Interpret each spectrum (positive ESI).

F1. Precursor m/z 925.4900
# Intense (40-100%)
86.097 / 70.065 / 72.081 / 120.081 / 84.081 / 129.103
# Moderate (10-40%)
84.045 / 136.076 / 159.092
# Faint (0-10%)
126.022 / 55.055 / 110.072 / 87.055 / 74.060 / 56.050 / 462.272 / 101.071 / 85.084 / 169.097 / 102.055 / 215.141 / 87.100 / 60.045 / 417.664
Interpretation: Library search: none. No formula scored well. Fragments with one fitting formula: 159.092 C10H11N2+, 136.076 C8H10NO+, 120.081 C8H10N+, 110.072 C5H8N3+, 102.055 C4H8NO2+, 101.071 C4H9N2O+, 87.055 C3H7N2O+, 86.097 C5H12N+, 84.081 C5H10N+, 84.045 C4H6NO+, 74.060 C3H8NO+, 72.081 C4H10N+, 70.065 C4H8N+, 56.050 C3H6N+, 55.055 C4H7+. It comes off at 5.1 min.

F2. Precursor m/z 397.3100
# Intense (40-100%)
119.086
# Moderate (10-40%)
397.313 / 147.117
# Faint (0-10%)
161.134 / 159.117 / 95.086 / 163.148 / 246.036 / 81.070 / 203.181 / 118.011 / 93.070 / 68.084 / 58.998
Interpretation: Ion formula C27H41O2+; adduct and structure open. (p = 0.91). It comes off at 5.5 min.
Annotated peaks: 397.313 precursor; 163.148 C12H19+; 161.134 C12H17+; 159.117 C12H15+; 147.117 C11H15+; 119.086 C9H11+; 95.086 C7H11+; 93.070 C7H9+; 81.070 C6H9+
Ranked candidates: Calcitetrol, C=C1C(=CC=C2CCCC3(C)C2CCC3C(C)CCC(O)C(C)(C)O)CC(O)CC1O as [M+H-2H2O]+, p=0.22; CCCCOC=CC1=CC2=CCC3C(CCC4(C)C(C(C)=O)CCC34)C2(C)CC1 as [M+H]+, p=0.04; CC=CC1=CCC2(C)C(CCC3(C)C4CCC5(C(=O)O)CCCC5C4CCC23)C1 as [M+H]+, p=0.03; none of these, p=0.71

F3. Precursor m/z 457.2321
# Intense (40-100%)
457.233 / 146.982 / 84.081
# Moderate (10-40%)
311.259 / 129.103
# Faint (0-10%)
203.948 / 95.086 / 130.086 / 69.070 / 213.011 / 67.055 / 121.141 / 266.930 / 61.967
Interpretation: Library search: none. No formula scored well. Fragments with one fitting formula: 130.086 C6H12NO2+, 95.086 C7H11+, 84.081 C5H10N+, 69.070 C5H9+, 67.055 C5H7+. It comes off at 5.7 min.

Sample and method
Species: Mus musculus
Instrument: Q Exactive
This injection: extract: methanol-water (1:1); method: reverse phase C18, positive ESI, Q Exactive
Dataset: ABX 3D Mouse Plates 1-16
Keywords: 3DMouse
Repository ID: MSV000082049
